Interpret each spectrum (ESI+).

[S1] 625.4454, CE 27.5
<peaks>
55.0550 [24] C4H7+
67.0550 [47] C5H7+
69.0706 [25] C5H9+
79.0548 [45] C6H7+
81.0705 [39] C6H9+
91.0547 [29] C7H7+
93.0703 [39] C7H9+
95.0860 [25] C7H11+
291.1950 [100] C18H27O3+
625.4454 [76] C39H61O6+ precursor
</peaks>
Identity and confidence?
Best ion formula, uncertain: C39H61O6+. Confidence 0.56.

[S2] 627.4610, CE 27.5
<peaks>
67.0550 [100] C5H7+
79.0548 [77] C6H7+
81.0704 [94] C6H9+
91.0546 [53] C7H7+
93.0703 [74] C7H9+
95.0859 [64] C7H11+
105.0702 [55] C8H9+
107.0857 [48] C8H11+
275.2001 [49] C18H27O2+
627.4603 [55] C39H63O6+ precursor
</peaks>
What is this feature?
Best ion formula, uncertain: C39H63O6+.

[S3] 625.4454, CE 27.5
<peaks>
55.0550 [38] C4H7+
67.0549 [55] C5H7+
79.0548 [46] C6H7+
81.0704 [66] C6H9+
91.0546 [42] C7H7+
93.0703 [43] C7H9+
95.0859 [37] C7H11+
105.0701 [40] C8H9+
607.4346 [46] C39H59O5+ loss of H2O
625.4451 [100] C39H61O6+ precursor
</peaks>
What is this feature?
Best ion formula, uncertain: C39H61O6+. Confidence 0.81.

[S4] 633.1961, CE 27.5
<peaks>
155.0854 [5] C12H11+
178.0621 [9] C10H10O3+•
211.0753 [6] C14H11O2+
255.0287 [7]
287.0545 [7] C15H11O6+
315.0494 [44] C16H11O7+
330.0730 [21] C17H14O7+•
345.0965 [49] C18H17O7+
601.1697 [17] C33H29O11+ loss of CH4O
633.1957 [100] C34H33O12+ precursor
</peaks>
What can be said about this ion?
Ion C34H33O12+, likely [M+H]+ of C34H32O12; structure open. Confidence 0.76.

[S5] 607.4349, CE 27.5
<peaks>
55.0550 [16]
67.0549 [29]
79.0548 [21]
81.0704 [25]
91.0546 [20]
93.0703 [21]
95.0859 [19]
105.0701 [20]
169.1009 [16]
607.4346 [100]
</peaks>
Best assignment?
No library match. No confident formula. By mass alone: 169.1009 C13H13+, 105.0701 C8H9+, 95.0859 C7H11+, 93.0703 C7H9+, 91.0546 C7H7+, 81.0704 C6H9+. Possible markers: 91.0546 (benzyl or tropylium).

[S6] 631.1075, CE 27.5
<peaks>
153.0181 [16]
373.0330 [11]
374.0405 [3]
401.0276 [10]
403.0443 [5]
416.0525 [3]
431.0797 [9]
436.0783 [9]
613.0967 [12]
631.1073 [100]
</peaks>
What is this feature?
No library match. Formula candidates: C24H27N2O16S+ (score 0.72, explains 100%). If right, neutral C24H26N2O16S, [M+H]+. Under C24H27N2O16S+: peaks explained: 613.0967 C24H25N2O15S+, 153.0181 C7H5O4+. Neutral losses: H2O to 613.0967.

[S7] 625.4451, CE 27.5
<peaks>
55.0550 [30] C4H7+
67.0549 [55] C5H7+
79.0548 [34] C6H7+
81.0704 [50] C6H9+
91.0546 [31] C7H7+
93.0703 [33] C7H9+
95.0860 [28] C7H11+
105.0701 [31] C8H9+
607.4349 [41] C39H59O5+ loss of H2O
625.4456 [100] C39H61O6+ precursor
</peaks>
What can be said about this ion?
Best ion formula, uncertain: C39H61O6+. Confidence 0.81.

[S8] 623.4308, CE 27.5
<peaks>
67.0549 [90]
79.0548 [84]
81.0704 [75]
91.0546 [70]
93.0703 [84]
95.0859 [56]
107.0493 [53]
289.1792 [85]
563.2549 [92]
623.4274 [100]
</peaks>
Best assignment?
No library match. No confident formula. By mass alone: 107.0493 C7H7O+, 95.0859 C7H11+, 93.0703 C7H9+, 91.0546 C7H7+, 81.0704 C6H9+. Possible markers: 91.0546 (benzyl or tropylium).

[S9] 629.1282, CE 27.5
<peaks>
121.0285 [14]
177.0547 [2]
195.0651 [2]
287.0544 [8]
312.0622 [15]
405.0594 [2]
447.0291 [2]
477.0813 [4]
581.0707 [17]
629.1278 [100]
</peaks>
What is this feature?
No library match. No confident formula.

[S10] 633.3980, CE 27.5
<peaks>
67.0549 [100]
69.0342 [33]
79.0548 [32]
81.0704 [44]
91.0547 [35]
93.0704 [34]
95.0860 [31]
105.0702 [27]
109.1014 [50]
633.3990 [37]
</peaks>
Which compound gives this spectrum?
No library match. No confident formula. By mass alone: 109.1014 C8H13+, 105.0702 C8H9+, 95.0860 C7H11+, 93.0704 C7H9+, 91.0547 C7H7+, 81.0704 C6H9+. Possible markers: 91.0547 (benzyl or tropylium).

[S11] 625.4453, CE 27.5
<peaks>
55.0550 [34] C4H7+
67.0549 [45] C5H7+
79.0548 [28] C6H7+
81.0704 [46] C6H9+
91.0546 [27] C7H7+
93.0703 [29] C7H9+
95.0859 [27] C7H11+
105.0701 [29] C8H9+
607.4340 [38] C39H59O5+ loss of H2O
625.4451 [100] C39H61O6+ precursor
</peaks>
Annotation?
Best ion formula, uncertain: C39H61O6+. Confidence 0.81.

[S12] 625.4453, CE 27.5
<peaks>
67.0550 [70] C5H7+
69.0706 [45] C5H9+
79.0548 [54] C6H7+
81.0704 [68] C6H9+
91.0546 [55] C7H7+
93.0703 [54] C7H9+
95.0859 [45] C7H11+
105.0702 [56] C8H9+
607.4339 [48] C39H59O5+ loss of H2O
625.4446 [100] C39H61O6+ precursor
</peaks>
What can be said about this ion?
Best ion formula, uncertain: C39H61O6+. Confidence 0.81.

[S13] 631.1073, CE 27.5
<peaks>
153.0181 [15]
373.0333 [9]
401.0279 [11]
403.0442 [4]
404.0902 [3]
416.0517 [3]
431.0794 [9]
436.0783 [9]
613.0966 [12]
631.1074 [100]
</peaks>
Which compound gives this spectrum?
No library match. Formula candidates: C24H27N2O16S+ (score 0.78, explains 100%). If right, neutral C24H26N2O16S, [M+H]+. Under C24H27N2O16S+: fragment formulas: 613.0966 C24H25N2O15S+, 153.0181 C7H5O4+. Neutral losses: H2O to 613.0966.

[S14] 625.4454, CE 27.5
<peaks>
67.0550 [62] C5H7+
69.0706 [78] C5H9+
81.0704 [70] C6H9+
91.0547 [56] C7H7+
93.0703 [49] C7H9+
105.0702 [70] C8H9+
119.0857 [50] C9H11+
131.0854 [50] C10H11+
607.4349 [62] C39H59O5+ loss of H2O
625.4454 [100] C39H61O6+ precursor
</peaks>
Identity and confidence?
Best ion formula, uncertain: C39H61O6+. Confidence 0.81.

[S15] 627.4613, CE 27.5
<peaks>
67.0550 [100] C5H7+
79.0548 [72] C6H7+
81.0705 [93] C6H9+
91.0547 [57] C7H7+
93.0704 [70] C7H9+
95.0859 [58] C7H11+
105.0702 [49] C8H9+
107.0858 [54] C8H11+
609.4506 [57] C39H61O5+ loss of H2O
627.4601 [75] C39H63O6+ precursor
</peaks>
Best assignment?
Best ion formula, uncertain: C39H63O6+.

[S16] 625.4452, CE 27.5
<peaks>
67.0549 [70] C5H7+
79.0548 [52] C6H7+
81.0704 [72] C6H9+
91.0546 [50] C7H7+
93.0703 [53] C7H9+
95.0859 [48] C7H11+
105.0701 [47] C8H9+
119.0856 [38] C9H11+
607.4349 [50] C39H59O5+ loss of H2O
625.4454 [100] C39H61O6+ precursor
</peaks>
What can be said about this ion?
Best ion formula, uncertain: C39H61O6+. Confidence 0.81.

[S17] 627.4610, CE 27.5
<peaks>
67.0550 [98] C5H7+
79.0548 [81] C6H7+
81.0704 [98] C6H9+
91.0547 [69] C7H7+
93.0703 [78] C7H9+
105.0702 [61] C8H9+
107.0858 [76] C8H11+
275.2004 [67] C18H27O2+
609.4507 [76] C39H61O5+ loss of H2O
627.4610 [100] C39H63O6+ precursor
</peaks>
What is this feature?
Best ion formula, uncertain: C39H63O6+.

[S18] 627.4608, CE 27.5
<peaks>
67.0549 [100] C5H7+
79.0548 [83] C6H7+
81.0704 [96] C6H9+
91.0546 [65] C7H7+
93.0703 [80] C7H9+
95.0859 [68] C7H11+
105.0702 [65] C8H9+
275.2003 [64] C18H27O2+
609.4509 [59] C39H61O5+ loss of H2O
627.4612 [57] C39H63O6+ precursor
</peaks>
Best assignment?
Best ion formula, uncertain: C39H63O6+.

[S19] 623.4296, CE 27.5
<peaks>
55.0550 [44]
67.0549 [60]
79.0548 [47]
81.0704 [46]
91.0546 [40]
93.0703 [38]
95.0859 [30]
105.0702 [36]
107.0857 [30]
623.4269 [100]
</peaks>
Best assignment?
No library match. No confident formula. By mass alone: 107.0857 C8H11+, 105.0702 C8H9+, 95.0859 C7H11+, 93.0703 C7H9+, 91.0546 C7H7+, 81.0704 C6H9+, 79.0548 C6H7+. Possible markers: 91.0546 (benzyl or tropylium).

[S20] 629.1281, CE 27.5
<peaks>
137.0232 [26] C7H5O3+
163.0389 [13] C9H7O3+
387.0492 [7]
415.0439 [22]
418.1050 [13] C24H18O7+•
445.0954 [16]
446.0989 [7]
450.0941 [35] C24H18O9+•
611.1175 [55] C33H23O12+ loss of H2O
629.1281 [100] C33H25O13+ precursor
</peaks>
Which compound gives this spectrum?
Best ion formula, uncertain: C33H25O13+. Confidence 0.59.

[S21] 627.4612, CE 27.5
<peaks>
67.0549 [100] C5H7+
79.0548 [84] C6H7+
81.0704 [99] C6H9+
91.0546 [70] C7H7+
93.0703 [78] C7H9+
95.0860 [71] C7H11+
107.0858 [65] C8H11+
275.2003 [78] C18H27O2+
609.4506 [81] C39H61O5+ loss of H2O
627.4606 [70] C39H63O6+ precursor
</peaks>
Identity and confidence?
Best ion formula, uncertain: C39H63O6+.

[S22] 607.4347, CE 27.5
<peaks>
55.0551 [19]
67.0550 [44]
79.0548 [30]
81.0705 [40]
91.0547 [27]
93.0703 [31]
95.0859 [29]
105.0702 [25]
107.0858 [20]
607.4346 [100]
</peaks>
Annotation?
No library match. No confident formula. By mass alone: 107.0858 C8H11+, 105.0702 C8H9+, 95.0859 C7H11+, 93.0703 C7H9+, 91.0547 C7H7+. Possible markers: 91.0547 (benzyl or tropylium).

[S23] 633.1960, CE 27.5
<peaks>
161.0596 [19] C10H9O2+
299.0544 [12] C16H11O6+
327.0496 [64] C17H11O7+
342.0729 [12] C18H14O7+•
355.0443 [14] C18H11O8+
357.0963 [85] C19H17O7+
385.0913 [100] C20H17O8+
583.1596 [24] C33H27O10+ loss of CH6O2
601.1697 [58] C33H29O11+ loss of CH4O
633.1917 [11] C34H33O12+ precursor
</peaks>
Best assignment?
Ion C34H33O12+, likely [M+H]+ of C34H32O12; structure open. Confidence 0.84.

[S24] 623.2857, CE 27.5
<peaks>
405.2070 [8]
417.1646 [7] C33H21+
431.1826 [7] C25H25N3O4+•
432.1935 [8]
433.2016 [11]
477.2328 [5] C35H29N2+
519.2385 [19] C32H31N4O3+
563.2637 [14] C34H35N4O4+ loss of C2H4O2
579.2596 [5] C34H35N4O5+ loss of C2H4O
623.2859 [100] C36H39N4O6+ precursor
</peaks>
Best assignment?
Best ion formula, uncertain: C36H39N4O6+. Confidence 0.51.

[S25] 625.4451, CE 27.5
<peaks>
67.0550 [72] C5H7+
79.0548 [59] C6H7+
81.0704 [43] C6H9+
91.0547 [45] C7H7+
93.0703 [53] C7H9+
95.0496 [46] C6H7O+
109.0650 [62] C7H9O+
113.0599 [46] C6H9O2+
135.0804 [40] C9H11O+
291.1950 [100] C18H27O3+
</peaks>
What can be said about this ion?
Best ion formula, uncertain: C39H61O6+. Confidence 0.56.

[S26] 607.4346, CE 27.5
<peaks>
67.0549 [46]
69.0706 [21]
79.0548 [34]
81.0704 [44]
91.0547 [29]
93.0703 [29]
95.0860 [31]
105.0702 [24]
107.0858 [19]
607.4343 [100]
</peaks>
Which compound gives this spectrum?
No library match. No confident formula. By mass alone: 107.0858 C8H11+, 105.0702 C8H9+, 95.0860 C7H11+, 93.0703 C7H9+, 91.0547 C7H7+, 81.0704 C6H9+. Possible markers: 91.0547 (benzyl or tropylium).

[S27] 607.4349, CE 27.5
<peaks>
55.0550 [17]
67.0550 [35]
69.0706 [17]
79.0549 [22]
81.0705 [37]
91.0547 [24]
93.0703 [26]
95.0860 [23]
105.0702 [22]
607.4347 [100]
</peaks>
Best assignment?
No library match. No confident formula. By mass alone: 105.0702 C8H9+, 95.0860 C7H11+, 93.0703 C7H9+, 91.0547 C7H7+. Possible markers: 91.0547 (benzyl or tropylium).

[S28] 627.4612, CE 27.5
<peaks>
67.0550 [69] C5H7+
71.0862 [79] C5H11+
79.0549 [59] C6H7+
81.0705 [73] C6H9+
91.0547 [55] C7H7+
93.0703 [72] C7H9+
105.0702 [65] C8H9+
119.0855 [52] C9H11+
609.4501 [67] C39H61O5+ loss of H2O
627.4615 [100] C39H63O6+ precursor
</peaks>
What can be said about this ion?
Best ion formula, uncertain: C39H63O6+.

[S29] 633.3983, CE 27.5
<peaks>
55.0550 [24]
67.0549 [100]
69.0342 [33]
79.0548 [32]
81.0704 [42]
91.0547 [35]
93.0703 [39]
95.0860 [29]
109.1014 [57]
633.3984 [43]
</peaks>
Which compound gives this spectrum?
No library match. No confident formula. By mass alone: 109.1014 C8H13+, 95.0860 C7H11+, 93.0703 C7H9+, 91.0547 C7H7+, 81.0704 C6H9+. Possible markers: 91.0547 (benzyl or tropylium).

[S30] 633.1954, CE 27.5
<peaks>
178.0623 [12] C10H10O3+•
255.0280 [7]
287.0548 [7] C15H11O6+
296.0672 [9]
315.0494 [43] C16H11O7+
327.0491 [6] C17H11O7+
330.0730 [23] C17H14O7+•
345.0963 [63] C18H17O7+
601.1696 [100] C33H29O11+ loss of CH4O
633.1952 [27] C34H33O12+ precursor
</peaks>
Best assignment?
Ion C34H33O12+, likely [M+H]+ of C34H32O12; structure open. Confidence 0.76.

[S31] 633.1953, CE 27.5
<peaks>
178.0622 [10] C10H10O3+•
255.0287 [6]
296.0682 [7]
315.0493 [40] C16H11O7+
327.0508 [7] C17H11O7+
330.0728 [21] C17H14O7+•
345.0966 [54] C18H17O7+
601.1699 [100] C33H29O11+ loss of CH4O
602.1707 [6]
633.1940 [11] C34H33O12+ precursor
</peaks>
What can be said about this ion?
Ion C34H33O12+, likely [M+H]+ of C34H32O12; structure open. Confidence 0.76.

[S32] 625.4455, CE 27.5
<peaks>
67.0550 [57] C5H7+
69.0706 [43] C5H9+
79.0549 [49] C6H7+
81.0705 [48] C6H9+
91.0547 [33] C7H7+
93.0704 [48] C7H9+
95.0860 [29] C7H11+
107.0858 [29] C8H11+
291.1951 [100] C18H27O3+
625.4458 [79] C39H61O6+ precursor
</peaks>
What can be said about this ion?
Best ion formula, uncertain: C39H61O6+. Confidence 0.56.

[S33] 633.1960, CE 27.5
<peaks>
173.0595 [5] C11H9O2+
178.0622 [8] C10H10O3+•
211.0752 [5] C14H11O2+
255.0284 [5]
287.0545 [7] C15H11O6+
315.0493 [42] C16H11O7+
330.0728 [21] C17H14O7+•
345.0963 [48] C18H17O7+
601.1696 [11] C33H29O11+ loss of CH4O
633.1954 [100] C34H33O12+ precursor
</peaks>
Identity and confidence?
Ion C34H33O12+, likely [M+H]+ of C34H32O12; structure open. Confidence 0.76.

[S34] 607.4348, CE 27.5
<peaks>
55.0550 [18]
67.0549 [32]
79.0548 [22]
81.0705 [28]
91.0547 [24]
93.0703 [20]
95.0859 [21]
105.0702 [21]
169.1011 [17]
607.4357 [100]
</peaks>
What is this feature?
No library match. No confident formula. By mass alone: 169.1011 C13H13+, 105.0702 C8H9+, 95.0859 C7H11+, 93.0703 C7H9+, 91.0547 C7H7+. Possible markers: 91.0547 (benzyl or tropylium).
